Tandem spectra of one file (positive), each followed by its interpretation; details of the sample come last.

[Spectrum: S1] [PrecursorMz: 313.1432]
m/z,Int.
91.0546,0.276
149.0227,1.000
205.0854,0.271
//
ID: [M+H]+ of C19H20O4; probably Benzyl butyl phthalate, CCCCOC(=O)c1ccccc1C(=O)OCc1ccccc1 or a near isomer. Class: Benzene and substituted derivatives. Estimated probability 0.81. Observed at 2.9 min.
Chance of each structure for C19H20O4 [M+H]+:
Benzyl butyl phthalate, CCCCOC(=O)c1ccccc1C(=O)OCc1ccccc1 45%
none of these 55%
Annotated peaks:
205.0854 C12H13O3+ (loss of C7H8O)
149.0227 C8H5O3+ (loss of C11H16O)
91.0546 C7H7+

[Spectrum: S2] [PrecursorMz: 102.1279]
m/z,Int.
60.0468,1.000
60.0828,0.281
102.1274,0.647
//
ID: Tentative composition C6H16N+. Some main peaks are unassigned, so the spectrum may be mixed. Observed at 2.9 min.

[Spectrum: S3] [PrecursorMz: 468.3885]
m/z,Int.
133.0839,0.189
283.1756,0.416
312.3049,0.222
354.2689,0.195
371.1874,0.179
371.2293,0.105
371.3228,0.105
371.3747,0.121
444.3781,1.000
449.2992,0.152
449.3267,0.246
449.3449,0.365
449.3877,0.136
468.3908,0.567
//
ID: Tentative composition C24H54NO7+. This spectrum alone may not be enough to confirm it. Some main peaks are unassigned, so the spectrum may be mixed. Observed at 2.9 min.

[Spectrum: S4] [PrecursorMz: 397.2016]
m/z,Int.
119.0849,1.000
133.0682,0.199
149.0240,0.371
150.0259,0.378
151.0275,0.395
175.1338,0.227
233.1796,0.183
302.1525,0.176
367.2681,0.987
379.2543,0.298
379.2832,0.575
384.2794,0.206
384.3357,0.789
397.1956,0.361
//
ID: Tentative composition C24H29O5+. Some main peaks are unassigned, so the spectrum may be mixed. Observed at 2.9 min.

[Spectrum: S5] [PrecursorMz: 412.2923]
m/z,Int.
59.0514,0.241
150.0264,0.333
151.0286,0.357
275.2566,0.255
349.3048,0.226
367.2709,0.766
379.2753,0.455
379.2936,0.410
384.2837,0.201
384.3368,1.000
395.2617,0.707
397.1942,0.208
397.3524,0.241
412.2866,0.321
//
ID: Mass differences fit CH3NO to 367.2709. Observed at 2.9 min.

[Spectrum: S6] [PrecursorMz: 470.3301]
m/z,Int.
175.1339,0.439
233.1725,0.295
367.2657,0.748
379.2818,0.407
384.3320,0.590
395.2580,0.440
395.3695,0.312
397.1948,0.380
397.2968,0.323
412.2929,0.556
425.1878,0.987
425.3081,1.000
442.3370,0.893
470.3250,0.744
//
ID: Mass differences fit CH3NO to 425.3081. Observed at 3.0 min.

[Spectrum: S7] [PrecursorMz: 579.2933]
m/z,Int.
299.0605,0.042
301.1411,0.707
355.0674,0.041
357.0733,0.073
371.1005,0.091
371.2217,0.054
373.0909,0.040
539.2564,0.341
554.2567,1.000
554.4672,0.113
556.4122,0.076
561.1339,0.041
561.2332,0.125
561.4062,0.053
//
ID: Tentative composition C32H44NaO8+. Some main peaks are unassigned, so the spectrum may be mixed. Observed at 3.0 min.

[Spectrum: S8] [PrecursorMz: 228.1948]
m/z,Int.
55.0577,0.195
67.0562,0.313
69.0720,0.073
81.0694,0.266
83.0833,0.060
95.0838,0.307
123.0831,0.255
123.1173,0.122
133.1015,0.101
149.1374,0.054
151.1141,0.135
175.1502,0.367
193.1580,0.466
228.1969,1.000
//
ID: Tentative composition C13H26NO2+. This spectrum alone may not be enough to confirm it. Observed at 3.0 min.

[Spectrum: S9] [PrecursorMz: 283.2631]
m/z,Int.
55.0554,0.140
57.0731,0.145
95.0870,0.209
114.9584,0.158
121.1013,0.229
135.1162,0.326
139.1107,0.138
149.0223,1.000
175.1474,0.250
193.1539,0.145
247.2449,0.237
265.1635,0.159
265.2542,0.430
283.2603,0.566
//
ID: Unknown. Observed at 3.0 min.

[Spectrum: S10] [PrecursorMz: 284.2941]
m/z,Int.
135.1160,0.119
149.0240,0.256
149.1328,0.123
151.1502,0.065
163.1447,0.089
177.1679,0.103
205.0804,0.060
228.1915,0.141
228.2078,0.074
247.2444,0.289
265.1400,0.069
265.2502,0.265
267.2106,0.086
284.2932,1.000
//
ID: Tentative composition C18H38NO+. This scan alone may not settle the call. Observed at 3.0 min.

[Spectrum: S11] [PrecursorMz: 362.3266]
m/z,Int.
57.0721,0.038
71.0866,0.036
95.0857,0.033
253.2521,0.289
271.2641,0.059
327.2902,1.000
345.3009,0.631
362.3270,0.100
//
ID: Probably MG 17:0, C20H40O4, as [M+NH4]+. Estimated probability 0.83. Observed at 3.1 min.
Annotated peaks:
362.3270 precursor
345.3009 C20H41O4+ (loss of NH3)
327.2902 C20H39O3+ (loss of H2O + NH3)
271.2641 C17H35O2+ (loss of C3H9NO2)
253.2521 C17H33O+ (loss of C3H11NO3)

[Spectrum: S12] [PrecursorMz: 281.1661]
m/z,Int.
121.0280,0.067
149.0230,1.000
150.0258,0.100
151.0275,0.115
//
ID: C16H23O4+; most likely C16H22O4 as [M+H]+. No structure assigned. Class: Benzene and substituted derivatives. The selected precursor is its M+2 isotope peak. Estimated probability 0.82. Observed at 3.1 min.

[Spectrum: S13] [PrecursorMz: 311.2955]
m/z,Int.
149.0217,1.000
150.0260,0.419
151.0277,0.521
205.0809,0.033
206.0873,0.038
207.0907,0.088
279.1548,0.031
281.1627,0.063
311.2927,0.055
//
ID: Tentative composition C20H39O2+. Some main peaks are unassigned, so the spectrum may be mixed. Observed at 3.1 min.

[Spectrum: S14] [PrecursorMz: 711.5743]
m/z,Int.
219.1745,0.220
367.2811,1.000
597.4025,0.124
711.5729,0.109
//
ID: Probably MG 17:0, C20H40O4, as [2M+Na]+. This ion alone may not settle the call. Estimated probability 0.76. Observed at 3.1 min.
Annotated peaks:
711.5729 precursor
367.2811 C20H40NaO4+
219.1745 C15H23O+

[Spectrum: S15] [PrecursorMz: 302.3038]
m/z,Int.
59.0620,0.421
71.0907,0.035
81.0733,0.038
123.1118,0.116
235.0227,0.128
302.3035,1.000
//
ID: Tentative composition C18H40NO2+. This scan alone may not settle the call. Observed at 3.2 min.

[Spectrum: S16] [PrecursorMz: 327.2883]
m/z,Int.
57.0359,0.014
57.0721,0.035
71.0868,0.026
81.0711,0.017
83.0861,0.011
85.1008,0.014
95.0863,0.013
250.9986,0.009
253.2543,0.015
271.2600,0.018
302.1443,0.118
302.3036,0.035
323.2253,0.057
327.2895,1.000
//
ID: Tentative composition C20H39O3+. Observed at 3.2 min.

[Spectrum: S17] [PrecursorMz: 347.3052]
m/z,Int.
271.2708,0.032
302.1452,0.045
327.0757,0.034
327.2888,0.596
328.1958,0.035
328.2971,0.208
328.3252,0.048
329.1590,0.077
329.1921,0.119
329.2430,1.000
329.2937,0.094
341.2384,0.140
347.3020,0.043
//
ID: Tentative composition C20H41O4+. The selected precursor is its M+2 isotope peak. Observed at 3.2 min.

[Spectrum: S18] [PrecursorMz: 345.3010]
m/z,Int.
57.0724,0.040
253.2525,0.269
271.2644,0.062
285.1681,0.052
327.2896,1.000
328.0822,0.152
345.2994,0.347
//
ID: A weak lead: MG 17:0, C20H40O4, [M+H]+. Estimated probability 0.62. Observed at 3.3 min.
Annotated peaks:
345.2994 precursor
327.2896 C20H39O3+ (loss of H2O)
271.2644 C17H35O2+ (loss of C3H6O2)
253.2525 C17H33O+ (loss of C3H8O3)

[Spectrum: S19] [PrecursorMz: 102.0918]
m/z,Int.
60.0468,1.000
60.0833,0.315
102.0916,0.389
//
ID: Tentative composition C5H12NO+. Some main peaks are unassigned, so the spectrum may be mixed. Observed at 3.4 min.

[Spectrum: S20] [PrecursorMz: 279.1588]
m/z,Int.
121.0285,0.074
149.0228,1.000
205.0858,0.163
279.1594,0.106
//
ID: [M+H]+ of C16H22O4; a weak lead is Dibutyl phthalate, CCCCOC(=O)c1ccccc1C(=O)OCCCC or something close to it. Class: Benzene and substituted derivatives. Estimated probability 0.52. Observed at 3.4 min.
Chance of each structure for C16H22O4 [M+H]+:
Dibutyl phthalate, CCCCOC(=O)c1ccccc1C(=O)OCCCC 41%
Diisobutyl phthalate, CC(C)COC(=O)c1ccccc1C(=O)OCC(C)C 8%
Octyl hydrogen phthalate, CCCCCCCCOC(=O)c1ccccc1C(=O)O 8%
Butyl isobutyl phthalate, CCCCOC(=O)c1ccccc1C(=O)OCC(C)C 8%
none of these 35%
Annotated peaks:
279.1594 precursor
205.0858 C12H13O3+ (loss of C4H10O)
149.0228 C8H5O3+ (loss of C8H18O)
121.0285 C7H5O2+ (loss of C9H18O2)

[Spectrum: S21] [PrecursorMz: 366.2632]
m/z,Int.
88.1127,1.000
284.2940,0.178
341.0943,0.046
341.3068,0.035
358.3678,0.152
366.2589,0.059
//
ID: By mass alone: 88.1127 C5H14N+. Formula candidates: C21H36NO4+ 0.20. Observed at 3.4 min.

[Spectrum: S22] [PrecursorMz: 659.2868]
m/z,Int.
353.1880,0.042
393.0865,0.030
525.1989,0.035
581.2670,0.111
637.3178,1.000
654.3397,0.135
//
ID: Tentative composition C33H50NaO8P2+. Some main peaks are unassigned, so the spectrum may be mixed. Observed at 3.4 min.

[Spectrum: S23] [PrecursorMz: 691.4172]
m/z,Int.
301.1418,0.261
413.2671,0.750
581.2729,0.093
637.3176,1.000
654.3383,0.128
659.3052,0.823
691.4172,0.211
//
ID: Tentative composition C40H60NaO8+. Some main peaks are unassigned, so the spectrum may be mixed. Observed at 3.4 min.

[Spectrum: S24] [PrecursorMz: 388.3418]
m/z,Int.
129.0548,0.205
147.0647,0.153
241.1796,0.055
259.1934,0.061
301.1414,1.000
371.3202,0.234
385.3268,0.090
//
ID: Tentative composition C22H46NO4+. This scan alone may not settle the call. Some main peaks are unassigned, so the spectrum may be mixed. Observed at 3.5 min.

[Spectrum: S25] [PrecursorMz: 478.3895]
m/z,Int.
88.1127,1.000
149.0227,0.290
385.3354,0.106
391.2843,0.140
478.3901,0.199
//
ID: Tentative composition C29H52NO4+. Estimated probability 0.83. Observed at 3.5 min.
Annotated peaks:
478.3901 precursor
391.2843 C24H39O4+ (loss of C5H13N)
385.3354 C26H43NO+•
149.0227 C8H5O3+
88.1127 C5H14N+

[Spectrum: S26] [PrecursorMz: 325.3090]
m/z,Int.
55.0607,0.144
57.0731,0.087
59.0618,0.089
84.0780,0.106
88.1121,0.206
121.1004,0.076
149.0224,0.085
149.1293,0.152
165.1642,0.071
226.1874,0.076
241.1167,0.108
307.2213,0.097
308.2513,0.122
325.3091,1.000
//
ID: By mass alone: 165.1642 C12H21+, 121.1004 C9H13+, 88.1121 C5H14N+. Observed at 3.5 min.

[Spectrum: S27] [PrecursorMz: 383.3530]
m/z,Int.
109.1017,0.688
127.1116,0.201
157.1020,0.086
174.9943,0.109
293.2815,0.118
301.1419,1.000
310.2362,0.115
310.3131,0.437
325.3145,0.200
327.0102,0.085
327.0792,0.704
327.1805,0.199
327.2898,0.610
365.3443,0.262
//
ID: Tentative composition C24H47O3+. Observed at 3.6 min.

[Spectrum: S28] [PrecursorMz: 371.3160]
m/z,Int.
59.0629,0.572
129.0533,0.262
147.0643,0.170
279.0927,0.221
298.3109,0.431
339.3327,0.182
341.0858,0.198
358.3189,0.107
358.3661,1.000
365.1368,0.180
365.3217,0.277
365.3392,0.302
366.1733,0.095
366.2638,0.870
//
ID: Tentative composition C22H43O4+. This ion alone may not settle the call. Some main peaks are unassigned, so the spectrum may be mixed. Observed at 3.6 min.

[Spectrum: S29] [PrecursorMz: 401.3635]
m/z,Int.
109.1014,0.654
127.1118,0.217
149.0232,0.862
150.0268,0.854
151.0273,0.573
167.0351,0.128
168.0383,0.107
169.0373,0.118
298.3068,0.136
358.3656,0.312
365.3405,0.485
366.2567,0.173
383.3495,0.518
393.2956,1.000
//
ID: C24H49O4+; most likely C24H48O4 as [M+H]+. No structure assigned. Some main peaks are unassigned, so the spectrum may be mixed. Observed at 3.6 min.

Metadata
Source: Mus musculus
Sample metadata: time: 1 year old; sex: female; material: retinal tissue; method: QTOF positive mode
Study: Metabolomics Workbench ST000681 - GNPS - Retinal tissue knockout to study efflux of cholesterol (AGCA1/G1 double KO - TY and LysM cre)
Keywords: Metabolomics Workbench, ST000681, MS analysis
